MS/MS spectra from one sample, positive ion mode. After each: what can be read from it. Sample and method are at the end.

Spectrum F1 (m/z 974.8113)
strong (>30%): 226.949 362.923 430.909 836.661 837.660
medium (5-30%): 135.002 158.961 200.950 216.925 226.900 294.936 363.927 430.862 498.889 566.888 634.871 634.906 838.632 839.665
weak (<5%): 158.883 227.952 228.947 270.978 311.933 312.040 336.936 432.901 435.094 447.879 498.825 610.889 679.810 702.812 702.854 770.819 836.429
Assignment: Best ion formula, uncertain: C63H108NO6+. This scan alone may not settle the call. Some main peaks are unassigned, so the spectrum may be mixed. tR 10.5 min.

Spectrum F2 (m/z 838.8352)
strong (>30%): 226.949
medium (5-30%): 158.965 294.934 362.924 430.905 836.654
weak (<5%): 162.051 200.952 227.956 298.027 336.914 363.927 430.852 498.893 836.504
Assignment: Reads as salt cluster ion (C12H8O20F6Na11+). (p = 0.89). tR 10.4 min.

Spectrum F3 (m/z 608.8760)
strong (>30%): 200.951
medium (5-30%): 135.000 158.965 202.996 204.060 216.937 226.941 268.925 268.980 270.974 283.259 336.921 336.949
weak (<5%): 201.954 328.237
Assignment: Likely inorganic or metal-containing ion. (p = 0.80). tR 10.4 min.

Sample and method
Source given for the study: animalia
Acquired on: maXis
Preparation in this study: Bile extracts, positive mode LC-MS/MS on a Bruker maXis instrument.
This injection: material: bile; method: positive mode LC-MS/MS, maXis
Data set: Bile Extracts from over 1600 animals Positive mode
Tags: Bile Acids, Animals, Bile Salts
Repository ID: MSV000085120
